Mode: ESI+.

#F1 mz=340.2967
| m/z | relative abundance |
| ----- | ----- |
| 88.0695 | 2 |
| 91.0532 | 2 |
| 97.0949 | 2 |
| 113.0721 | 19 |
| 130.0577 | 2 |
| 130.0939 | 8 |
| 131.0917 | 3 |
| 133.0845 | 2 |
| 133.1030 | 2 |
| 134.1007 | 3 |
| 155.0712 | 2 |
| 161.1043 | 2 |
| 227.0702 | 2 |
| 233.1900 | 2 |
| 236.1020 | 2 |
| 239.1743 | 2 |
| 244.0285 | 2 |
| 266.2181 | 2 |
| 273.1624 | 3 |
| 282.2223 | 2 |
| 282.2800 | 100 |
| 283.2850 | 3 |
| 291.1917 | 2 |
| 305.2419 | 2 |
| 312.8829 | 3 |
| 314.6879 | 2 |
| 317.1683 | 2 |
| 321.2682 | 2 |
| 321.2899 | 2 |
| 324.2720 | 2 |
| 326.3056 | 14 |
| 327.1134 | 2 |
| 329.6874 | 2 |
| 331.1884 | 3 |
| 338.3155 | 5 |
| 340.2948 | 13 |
Tentative composition C19H38N3O2+. A better scan would help confirm this. RT 5.8 min.

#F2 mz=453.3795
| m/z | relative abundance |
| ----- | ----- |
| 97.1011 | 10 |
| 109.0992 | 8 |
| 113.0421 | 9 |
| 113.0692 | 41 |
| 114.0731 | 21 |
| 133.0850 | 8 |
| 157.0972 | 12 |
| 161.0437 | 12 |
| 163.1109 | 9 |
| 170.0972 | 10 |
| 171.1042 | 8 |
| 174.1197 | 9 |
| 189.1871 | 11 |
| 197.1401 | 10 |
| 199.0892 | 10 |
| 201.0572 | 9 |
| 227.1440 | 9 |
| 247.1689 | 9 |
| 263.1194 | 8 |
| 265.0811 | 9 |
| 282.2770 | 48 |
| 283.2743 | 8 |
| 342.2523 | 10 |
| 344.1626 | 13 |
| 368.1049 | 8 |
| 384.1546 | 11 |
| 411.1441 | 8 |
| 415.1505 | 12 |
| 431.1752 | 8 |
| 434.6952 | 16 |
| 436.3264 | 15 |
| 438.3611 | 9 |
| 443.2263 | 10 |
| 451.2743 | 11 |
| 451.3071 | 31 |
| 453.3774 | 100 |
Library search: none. No formula scored well. Fragments with one fitting formula: 157.0972 C7H13N2O2+, 97.1011 C7H13+. RT 5.8 min.

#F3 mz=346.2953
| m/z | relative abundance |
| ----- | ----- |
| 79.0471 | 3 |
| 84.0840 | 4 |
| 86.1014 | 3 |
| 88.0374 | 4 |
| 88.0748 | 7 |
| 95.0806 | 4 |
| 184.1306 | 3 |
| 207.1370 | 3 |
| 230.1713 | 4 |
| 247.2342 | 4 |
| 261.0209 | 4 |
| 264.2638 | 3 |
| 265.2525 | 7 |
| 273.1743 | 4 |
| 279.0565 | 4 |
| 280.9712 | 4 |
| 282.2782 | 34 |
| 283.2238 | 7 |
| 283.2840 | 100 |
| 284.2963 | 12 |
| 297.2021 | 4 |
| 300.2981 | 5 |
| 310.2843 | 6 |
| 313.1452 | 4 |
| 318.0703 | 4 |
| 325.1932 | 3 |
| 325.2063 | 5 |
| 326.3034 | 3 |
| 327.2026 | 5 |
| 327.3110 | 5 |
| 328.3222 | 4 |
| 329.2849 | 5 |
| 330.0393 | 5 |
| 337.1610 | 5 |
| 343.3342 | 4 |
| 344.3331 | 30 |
Tentative composition C19H40NO4+. RT 5.8 min.

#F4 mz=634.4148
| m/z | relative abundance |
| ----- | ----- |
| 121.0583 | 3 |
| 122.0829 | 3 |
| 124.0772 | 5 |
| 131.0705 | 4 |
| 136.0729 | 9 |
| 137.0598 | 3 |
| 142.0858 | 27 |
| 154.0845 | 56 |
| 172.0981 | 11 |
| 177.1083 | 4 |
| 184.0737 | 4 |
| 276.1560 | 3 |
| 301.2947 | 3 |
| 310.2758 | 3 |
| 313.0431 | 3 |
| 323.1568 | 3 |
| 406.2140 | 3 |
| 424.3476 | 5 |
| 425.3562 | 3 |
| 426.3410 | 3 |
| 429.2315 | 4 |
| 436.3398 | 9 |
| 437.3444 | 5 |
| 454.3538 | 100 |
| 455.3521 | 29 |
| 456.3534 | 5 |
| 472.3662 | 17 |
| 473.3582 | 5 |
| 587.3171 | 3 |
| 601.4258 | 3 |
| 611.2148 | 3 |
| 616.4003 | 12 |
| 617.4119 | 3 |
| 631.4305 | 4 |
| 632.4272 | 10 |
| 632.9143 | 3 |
Tentative composition C31H57N5NaO7+. This ion alone may not settle the call. (p = 0.52). RT 5.8 min.
Peak assignments: 437.3444 C22H46N4NaO3+; 429.2315 C17H34N4NaO7+; 424.3476 C19H46N5O5+; 142.0858 C7H12NO2+; 136.0729 C6H11NNaO+; 131.0705 C6H11O3+

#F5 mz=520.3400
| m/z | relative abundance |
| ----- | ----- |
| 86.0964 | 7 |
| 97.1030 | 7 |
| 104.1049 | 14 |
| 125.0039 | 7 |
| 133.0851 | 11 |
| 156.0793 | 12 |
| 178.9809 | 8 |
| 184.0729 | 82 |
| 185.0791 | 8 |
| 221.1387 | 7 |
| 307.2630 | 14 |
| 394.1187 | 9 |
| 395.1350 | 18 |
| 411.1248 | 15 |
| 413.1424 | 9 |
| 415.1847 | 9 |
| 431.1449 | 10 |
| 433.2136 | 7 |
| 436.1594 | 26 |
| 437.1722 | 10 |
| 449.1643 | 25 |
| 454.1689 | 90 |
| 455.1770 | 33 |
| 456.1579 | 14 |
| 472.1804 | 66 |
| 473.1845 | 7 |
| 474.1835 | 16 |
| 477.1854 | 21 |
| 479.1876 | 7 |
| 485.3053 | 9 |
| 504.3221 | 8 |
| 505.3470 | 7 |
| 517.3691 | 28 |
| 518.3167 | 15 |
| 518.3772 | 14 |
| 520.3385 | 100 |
Tentative composition C26H51NO7P+. Much of the strong signal is not assigned to this ion. RT 5.9 min.

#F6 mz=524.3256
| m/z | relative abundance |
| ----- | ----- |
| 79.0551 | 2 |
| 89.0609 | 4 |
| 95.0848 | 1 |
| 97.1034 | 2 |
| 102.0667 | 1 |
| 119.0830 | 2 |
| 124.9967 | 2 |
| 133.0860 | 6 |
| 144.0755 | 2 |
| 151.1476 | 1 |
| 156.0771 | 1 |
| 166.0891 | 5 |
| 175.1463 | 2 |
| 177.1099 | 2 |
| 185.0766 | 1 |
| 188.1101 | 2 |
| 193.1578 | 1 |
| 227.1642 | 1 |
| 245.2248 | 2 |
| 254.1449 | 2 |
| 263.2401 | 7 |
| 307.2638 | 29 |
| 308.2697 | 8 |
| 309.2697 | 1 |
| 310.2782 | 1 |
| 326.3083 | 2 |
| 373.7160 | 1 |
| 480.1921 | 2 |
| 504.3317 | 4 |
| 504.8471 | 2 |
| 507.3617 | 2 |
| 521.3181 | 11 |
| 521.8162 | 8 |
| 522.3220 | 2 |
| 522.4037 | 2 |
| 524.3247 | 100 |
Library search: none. No formula scored well. Fragments with one fitting formula: 133.0860 C6H13O3+, 95.0848 C7H11+. Commonly read as 133.0860 (polyethylene glycol unit), though other structures fit. RT 5.9 min.

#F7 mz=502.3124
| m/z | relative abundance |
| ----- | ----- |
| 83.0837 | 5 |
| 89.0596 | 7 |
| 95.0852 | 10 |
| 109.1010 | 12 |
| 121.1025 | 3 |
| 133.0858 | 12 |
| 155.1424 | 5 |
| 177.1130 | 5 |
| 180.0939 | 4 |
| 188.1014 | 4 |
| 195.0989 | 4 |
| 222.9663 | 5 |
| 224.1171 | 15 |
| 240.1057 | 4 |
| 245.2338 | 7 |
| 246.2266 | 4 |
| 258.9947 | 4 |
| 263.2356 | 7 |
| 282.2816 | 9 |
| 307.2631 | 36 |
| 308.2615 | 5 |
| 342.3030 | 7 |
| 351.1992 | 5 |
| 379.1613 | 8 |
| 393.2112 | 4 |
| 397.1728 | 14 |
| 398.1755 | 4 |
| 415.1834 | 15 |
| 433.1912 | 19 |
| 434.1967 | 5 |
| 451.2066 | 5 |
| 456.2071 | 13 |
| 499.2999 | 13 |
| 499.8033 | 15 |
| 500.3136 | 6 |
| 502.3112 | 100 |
Tentative composition C27H45NNaO6+. A better scan would help confirm this. RT 5.9 min.

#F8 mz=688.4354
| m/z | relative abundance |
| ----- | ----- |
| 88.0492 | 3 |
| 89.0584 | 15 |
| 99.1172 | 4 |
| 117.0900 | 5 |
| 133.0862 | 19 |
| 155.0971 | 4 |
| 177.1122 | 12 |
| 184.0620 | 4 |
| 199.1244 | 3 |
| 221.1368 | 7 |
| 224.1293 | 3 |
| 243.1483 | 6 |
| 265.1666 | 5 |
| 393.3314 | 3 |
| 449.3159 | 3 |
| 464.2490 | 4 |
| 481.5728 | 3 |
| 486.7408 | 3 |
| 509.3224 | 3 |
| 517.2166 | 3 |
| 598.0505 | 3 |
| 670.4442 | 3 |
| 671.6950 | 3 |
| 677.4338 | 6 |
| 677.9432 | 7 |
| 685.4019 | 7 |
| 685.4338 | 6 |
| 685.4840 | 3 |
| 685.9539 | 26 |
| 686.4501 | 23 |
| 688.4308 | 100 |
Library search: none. No formula scored well. Fragments with one fitting formula: 133.0862 C6H13O3+, 99.1172 C7H15+. Commonly read as 133.0862 (polyethylene glycol unit), though other structures fit. RT 6.0 min.

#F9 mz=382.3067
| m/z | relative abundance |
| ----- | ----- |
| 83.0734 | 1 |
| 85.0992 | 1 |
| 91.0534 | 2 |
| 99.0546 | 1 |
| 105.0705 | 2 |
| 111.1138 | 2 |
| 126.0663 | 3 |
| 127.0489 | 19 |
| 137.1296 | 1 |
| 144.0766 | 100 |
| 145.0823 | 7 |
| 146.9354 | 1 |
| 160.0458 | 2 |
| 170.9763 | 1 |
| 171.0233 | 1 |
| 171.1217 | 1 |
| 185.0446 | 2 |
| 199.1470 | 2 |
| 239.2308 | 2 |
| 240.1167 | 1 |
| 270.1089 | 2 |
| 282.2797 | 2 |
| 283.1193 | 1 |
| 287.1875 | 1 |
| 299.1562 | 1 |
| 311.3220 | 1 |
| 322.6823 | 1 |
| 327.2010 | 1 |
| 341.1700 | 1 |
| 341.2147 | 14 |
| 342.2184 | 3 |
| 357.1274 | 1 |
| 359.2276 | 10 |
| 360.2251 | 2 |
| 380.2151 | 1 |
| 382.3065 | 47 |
Tentative composition C21H40N3O3+. A better scan would help confirm this. (p = 0.79). RT 6.0 min.
Peak assignments: 382.3065 precursor; 144.0766 C5H10N3O2+

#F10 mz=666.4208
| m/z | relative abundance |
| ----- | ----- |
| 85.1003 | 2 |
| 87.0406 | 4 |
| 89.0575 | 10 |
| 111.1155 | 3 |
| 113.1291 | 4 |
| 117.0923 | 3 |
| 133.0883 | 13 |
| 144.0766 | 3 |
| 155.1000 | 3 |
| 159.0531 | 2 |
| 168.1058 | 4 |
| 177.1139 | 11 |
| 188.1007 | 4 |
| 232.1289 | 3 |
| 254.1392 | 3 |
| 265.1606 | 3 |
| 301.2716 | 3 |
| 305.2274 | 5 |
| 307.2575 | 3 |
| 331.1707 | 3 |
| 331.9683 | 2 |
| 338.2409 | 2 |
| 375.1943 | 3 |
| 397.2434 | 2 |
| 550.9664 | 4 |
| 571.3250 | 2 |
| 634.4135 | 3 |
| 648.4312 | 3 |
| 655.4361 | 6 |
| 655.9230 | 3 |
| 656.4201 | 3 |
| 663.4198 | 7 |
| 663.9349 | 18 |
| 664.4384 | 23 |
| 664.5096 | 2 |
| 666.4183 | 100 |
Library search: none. No formula scored well. Fragments with one fitting formula: 144.0766 C5H10N3O2+, 85.1003 C6H13+. RT 6.0 min.

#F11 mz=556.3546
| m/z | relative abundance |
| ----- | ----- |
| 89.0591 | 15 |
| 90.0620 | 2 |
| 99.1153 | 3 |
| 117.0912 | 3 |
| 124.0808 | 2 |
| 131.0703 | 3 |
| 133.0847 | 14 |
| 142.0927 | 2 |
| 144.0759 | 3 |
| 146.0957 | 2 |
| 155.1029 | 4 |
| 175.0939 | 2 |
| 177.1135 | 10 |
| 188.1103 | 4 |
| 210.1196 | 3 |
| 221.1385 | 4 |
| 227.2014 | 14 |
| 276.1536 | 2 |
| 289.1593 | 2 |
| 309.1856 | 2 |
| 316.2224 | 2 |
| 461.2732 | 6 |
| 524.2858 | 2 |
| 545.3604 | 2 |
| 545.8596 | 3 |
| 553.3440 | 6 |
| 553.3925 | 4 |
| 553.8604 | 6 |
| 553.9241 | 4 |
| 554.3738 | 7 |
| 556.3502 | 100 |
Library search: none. No formula scored well. Fragments with one fitting formula: 146.0957 C10H12N+, 144.0759 C5H10N3O2+, 131.0703 C6H11O3+, 117.0912 C6H13O2+, 89.0591 C4H9O2+. Commonly read as 89.0591 (polyethylene glycol unit), though other structures fit. RT 6.0 min.

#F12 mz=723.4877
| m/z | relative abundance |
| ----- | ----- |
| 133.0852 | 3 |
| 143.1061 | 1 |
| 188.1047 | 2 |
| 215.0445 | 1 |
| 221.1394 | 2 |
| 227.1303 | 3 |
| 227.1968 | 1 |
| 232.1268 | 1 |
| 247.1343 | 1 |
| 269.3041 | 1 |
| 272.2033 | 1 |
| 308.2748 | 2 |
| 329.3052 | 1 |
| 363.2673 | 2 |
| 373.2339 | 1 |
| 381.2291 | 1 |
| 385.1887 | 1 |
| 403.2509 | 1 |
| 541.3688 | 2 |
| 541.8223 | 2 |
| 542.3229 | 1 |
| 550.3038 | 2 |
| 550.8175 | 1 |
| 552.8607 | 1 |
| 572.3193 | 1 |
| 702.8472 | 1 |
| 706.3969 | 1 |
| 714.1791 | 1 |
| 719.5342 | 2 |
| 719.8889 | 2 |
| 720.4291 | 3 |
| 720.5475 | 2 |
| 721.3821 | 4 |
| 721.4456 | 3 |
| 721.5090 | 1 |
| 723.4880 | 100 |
Tentative composition C35H72NaO13+. This ion alone may not settle the call. RT 6.0 min.

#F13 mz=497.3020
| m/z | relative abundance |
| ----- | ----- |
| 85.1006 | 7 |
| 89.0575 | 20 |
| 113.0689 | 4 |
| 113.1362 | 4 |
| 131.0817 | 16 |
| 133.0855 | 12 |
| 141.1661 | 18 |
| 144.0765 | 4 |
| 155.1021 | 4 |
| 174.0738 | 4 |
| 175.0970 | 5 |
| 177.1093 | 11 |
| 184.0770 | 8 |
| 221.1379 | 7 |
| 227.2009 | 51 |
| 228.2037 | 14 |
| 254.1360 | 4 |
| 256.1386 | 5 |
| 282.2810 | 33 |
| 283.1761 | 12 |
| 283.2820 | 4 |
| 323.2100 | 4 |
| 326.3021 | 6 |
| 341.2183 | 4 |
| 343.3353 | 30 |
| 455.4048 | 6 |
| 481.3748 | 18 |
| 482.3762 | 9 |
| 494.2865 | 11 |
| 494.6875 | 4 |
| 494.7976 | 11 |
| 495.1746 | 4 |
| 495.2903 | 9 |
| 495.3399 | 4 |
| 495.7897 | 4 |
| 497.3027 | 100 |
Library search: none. No formula scored well. Fragments with one fitting formula: 144.0765 C5H10N3O2+, 133.0855 C6H13O3+, 131.0817 C5H11N2O2+, 85.1006 C6H13+. Commonly read as 133.0855 (polyethylene glycol unit), though other structures fit. RT 6.1 min.

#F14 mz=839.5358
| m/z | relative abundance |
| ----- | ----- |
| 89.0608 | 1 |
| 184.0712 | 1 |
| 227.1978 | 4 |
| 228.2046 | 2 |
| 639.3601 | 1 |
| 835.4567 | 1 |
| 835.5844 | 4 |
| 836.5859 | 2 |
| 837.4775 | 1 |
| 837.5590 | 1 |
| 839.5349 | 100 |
Tentative composition C40H80NaO16+. This ion alone may not settle the call. RT 6.1 min.

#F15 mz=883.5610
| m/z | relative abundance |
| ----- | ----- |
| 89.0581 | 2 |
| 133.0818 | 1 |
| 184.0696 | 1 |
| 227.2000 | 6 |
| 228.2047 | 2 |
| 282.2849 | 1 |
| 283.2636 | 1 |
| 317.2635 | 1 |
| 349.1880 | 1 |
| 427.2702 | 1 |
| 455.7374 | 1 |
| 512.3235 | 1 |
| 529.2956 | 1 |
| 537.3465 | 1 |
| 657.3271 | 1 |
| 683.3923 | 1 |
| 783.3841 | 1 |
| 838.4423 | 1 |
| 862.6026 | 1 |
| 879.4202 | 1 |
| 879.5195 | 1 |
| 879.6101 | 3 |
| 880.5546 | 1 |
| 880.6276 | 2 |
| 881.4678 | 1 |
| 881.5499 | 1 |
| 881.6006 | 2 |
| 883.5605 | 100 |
Ion formula C42H84NaO17+; adduct and structure open. This ion alone may not settle the call. RT 6.1 min.

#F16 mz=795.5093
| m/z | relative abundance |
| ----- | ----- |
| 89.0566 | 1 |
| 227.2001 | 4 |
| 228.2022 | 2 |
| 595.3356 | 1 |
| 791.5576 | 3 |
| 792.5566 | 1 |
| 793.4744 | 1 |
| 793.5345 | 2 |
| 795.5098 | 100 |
Tentative composition C38H76NaO15+. This ion alone may not settle the call. RT 6.1 min.
